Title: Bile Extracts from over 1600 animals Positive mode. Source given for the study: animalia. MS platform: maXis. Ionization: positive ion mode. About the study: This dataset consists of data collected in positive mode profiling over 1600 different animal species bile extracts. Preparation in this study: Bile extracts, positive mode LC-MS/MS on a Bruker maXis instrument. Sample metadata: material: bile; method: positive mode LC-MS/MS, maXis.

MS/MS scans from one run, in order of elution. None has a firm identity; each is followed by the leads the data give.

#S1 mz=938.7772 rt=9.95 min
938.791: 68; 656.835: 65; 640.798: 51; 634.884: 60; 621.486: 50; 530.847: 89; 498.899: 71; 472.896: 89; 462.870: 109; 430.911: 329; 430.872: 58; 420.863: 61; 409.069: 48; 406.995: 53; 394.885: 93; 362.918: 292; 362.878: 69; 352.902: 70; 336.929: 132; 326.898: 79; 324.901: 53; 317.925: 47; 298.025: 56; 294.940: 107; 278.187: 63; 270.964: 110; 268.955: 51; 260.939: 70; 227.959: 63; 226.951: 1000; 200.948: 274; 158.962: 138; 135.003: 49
Best ion formula, uncertain: C57H105NNaO7+. Another ion of the same compound would help confirm this. Some main peaks are unassigned, so the spectrum may be mixed.

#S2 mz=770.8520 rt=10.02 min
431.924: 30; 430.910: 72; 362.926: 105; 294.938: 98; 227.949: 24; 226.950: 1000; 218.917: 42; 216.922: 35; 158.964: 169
Probably not a sample metabolite as such: salt cluster ion, C11H7O18F6Na10+. A better scan would help confirm this.

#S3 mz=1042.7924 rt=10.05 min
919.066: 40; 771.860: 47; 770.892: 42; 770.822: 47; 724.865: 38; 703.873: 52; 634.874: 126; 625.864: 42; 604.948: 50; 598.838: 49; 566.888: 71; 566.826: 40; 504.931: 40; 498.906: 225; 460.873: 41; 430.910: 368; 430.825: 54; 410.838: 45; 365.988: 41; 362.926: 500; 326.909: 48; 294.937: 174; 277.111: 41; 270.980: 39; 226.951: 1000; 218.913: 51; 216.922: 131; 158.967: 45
Probably not a sample metabolite as such: salt cluster ion, C15H13O28F3Na15+.

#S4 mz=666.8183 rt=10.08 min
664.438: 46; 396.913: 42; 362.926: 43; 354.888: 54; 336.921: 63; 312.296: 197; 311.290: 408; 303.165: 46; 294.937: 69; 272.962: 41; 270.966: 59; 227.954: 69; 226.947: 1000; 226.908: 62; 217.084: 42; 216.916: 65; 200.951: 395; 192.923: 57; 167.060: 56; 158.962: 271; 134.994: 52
Reads as inorganic or metal-containing ion.

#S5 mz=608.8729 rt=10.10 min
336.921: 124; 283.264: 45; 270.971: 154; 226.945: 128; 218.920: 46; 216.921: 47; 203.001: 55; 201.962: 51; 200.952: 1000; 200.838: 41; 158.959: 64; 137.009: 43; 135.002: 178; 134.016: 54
Reads as inorganic or metal-containing ion.

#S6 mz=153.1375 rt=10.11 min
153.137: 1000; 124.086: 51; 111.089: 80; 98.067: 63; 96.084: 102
The ion is C9H17N2+. A better scan would help confirm this.

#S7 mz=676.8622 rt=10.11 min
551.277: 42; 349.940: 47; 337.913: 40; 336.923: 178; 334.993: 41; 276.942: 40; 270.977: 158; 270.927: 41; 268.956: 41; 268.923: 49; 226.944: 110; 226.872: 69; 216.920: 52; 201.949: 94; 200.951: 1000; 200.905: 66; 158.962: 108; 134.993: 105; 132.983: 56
Reads as inorganic or metal-containing ion. A better scan would help confirm this.

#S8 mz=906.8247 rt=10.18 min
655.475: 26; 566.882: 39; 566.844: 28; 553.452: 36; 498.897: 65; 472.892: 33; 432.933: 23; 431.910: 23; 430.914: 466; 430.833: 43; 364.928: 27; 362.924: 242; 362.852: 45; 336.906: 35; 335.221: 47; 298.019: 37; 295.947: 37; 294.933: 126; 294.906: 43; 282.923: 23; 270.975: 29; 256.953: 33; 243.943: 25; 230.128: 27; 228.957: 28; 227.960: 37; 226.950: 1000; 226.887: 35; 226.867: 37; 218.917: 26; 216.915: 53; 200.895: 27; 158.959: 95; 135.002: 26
Probably not a sample metabolite as such: salt cluster ion, C13H13O26Na14+. A better scan would help confirm this.
